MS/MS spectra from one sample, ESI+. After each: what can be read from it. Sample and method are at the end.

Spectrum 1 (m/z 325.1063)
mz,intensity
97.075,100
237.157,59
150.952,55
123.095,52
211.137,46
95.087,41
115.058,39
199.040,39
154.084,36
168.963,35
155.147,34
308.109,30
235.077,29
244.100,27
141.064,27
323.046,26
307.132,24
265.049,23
Tentative composition C19H17O5+. Another ion of the same compound would help confirm this. Elutes at 2.3 min.

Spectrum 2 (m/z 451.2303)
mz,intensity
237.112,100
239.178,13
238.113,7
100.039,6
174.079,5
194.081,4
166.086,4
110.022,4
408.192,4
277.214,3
Tentative composition C22H36NaO8+. Estimated probability 0.68. Elutes at 2.6 min.

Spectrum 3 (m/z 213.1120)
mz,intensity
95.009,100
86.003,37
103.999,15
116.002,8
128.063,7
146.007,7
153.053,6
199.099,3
Tentative composition C11H17O4+. Another ion of the same compound would help confirm this. Some main peaks are unassigned, so the spectrum may be mixed. Elutes at 2.6 min.

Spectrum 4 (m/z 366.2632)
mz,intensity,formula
348.257,100,C21H34NO3+ (H2O lost)
366.265,69,precursor
330.248,29,
190.159,21,C13H20N+ (C8H16O4 lost)
178.152,21,
121.088,17,
331.240,16,
149.084,13,
177.150,13,C9H21O3+ (C12H15NO lost)
219.175,12,C15H23O+ (C6H13NO3 lost)
202.163,12,
159.113,12,
120.085,11,
319.244,11,
302.251,11,C20H32NO+ (CH2O2 + H2O lost)
330.142,10,
170.191,10,C11H24N+ (C10H12O4 lost)
161.050,10,
Tentative composition C21H36NO4+. Estimated probability 0.57. Elutes at 2.7 min.

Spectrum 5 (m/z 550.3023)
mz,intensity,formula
258.160,100,C15H20N3O+
286.156,94,
159.090,70,C10H11N2+
187.085,50,
265.155,43,C14H21N2O3+
241.133,39,C15H17N2O+
186.126,33,C13H16N+
171.148,32,
72.080,31,C4H10N+
144.078,27,
160.095,25,
130.063,21,
145.077,20,C9H9N2+
533.271,19,C30H37N4O5+ (NH3 lost)
213.134,16,C9H17N4O2+
385.220,16,
364.218,15,
196.111,15,C14H14N+
[M+H]+ of C30H39N5O5; a weak lead is Psegynamide A, CC(C)C(NC(=O)C(N)Cc1c[nH]c2ccccc12)C(=O)NC(C(=O)NC(Cc1ccccc1)C(=O)O)C(C)C or something close to it. Likely class: Polypeptides. Estimated probability 0.52. Elutes at 2.8 min.
Ranked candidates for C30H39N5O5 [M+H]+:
Psegynamide A, CC(C)C(NC(=O)C(N)Cc1c[nH]c2ccccc12)C(=O)NC(C(=O)NC(Cc1ccccc1)C(=O)O)C(C)C, p=0.52
CC(C)C(N)C(=O)NC(Cc1c[nH]c2ccccc12)C(=O)NC(C(=O)NC(Cc1ccccc1)C(=O)O)C(C)C (in silico), p=0.03
not listed, p=0.45

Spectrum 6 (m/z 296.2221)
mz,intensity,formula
278.213,100,C17H28NO2+ (H2O lost)
159.128,16,
155.085,15,C12H11+ (C5H19NO3 lost)
191.107,15,
250.224,14,
215.142,13,C15H19O+ (C2H11NO2 lost)
233.148,12,
161.096,12,C11H13O+ (C6H17NO2 lost)
231.114,12,
141.072,11,
109.065,11,C7H9O+ (C10H21NO2 lost)
107.089,11,
296.225,10,precursor
95.089,10,
109.099,10,
95.050,10,C6H7O+
209.120,10,C12H17O3+ (C5H13N lost)
125.098,9,C8H13O+ (C9H17NO2 lost)
Tentative composition C17H30NO3+. Estimated probability 0.89. Elutes at 3.3 min.

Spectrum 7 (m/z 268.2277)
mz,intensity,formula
149.134,100,C11H17+ (C5H13NO2 lost)
268.231,44,
167.143,33,C11H19O+ (C5H11NO lost)
107.082,29,
81.069,24,C6H9+ (C10H21NO2 lost)
105.076,23,
95.086,21,C7H11+ (C9H19NO2 lost)
111.083,16,
91.057,16,
195.141,16,
95.054,13,
85.052,11,
111.068,10,
149.112,10,
150.135,10,
108.092,10,
97.064,9,C6H9O+ (C10H21NO lost)
140.107,9,C8H14NO+ (C8H16O lost)
Tentative composition C16H30NO2+. Estimated probability 0.59. Elutes at 3.4 min.

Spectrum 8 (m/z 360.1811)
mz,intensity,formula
360.184,100,precursor
300.162,35,C18H22NO3+ (C2H4O2 lost)
328.154,29,C19H22NO4+ (CH4O lost)
230.081,29,C13H12NO3+ (C7H14O2 lost)
201.153,16,
144.083,16,
202.084,13,
131.077,12,
190.050,12,C10H8NO3+ (C10H18O2 lost)
213.078,12,
228.100,12,C14H14NO2+ (C6H12O3 lost)
233.139,12,C11H21O5+ (C9H5N lost)
284.164,11,C18H22NO2+ (C2H4O3 lost)
186.059,11,
244.098,10,C14H14NO3+ (C6H12O2 lost)
342.171,9,C20H24NO4+ (H2O lost)
329.155,9,
159.067,9,
Tentative composition C20H26NO5+. Estimated probability 0.61. Elutes at 3.5 min.

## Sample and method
MS platform: Maxis II HD Bruker q-TOF
Study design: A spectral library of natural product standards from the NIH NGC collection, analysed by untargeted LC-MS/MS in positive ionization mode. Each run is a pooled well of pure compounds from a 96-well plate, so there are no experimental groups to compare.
Sample: run type: standard; material: (2S)-2-[(1S)-1-hydroxypentyl]-4-methoxy-2,3-dihydropyran-6-one
Title: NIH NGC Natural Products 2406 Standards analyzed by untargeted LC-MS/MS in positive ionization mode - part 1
Keywords: Natural Products, NIH, Standards, Spectral libraries, Pure compounds
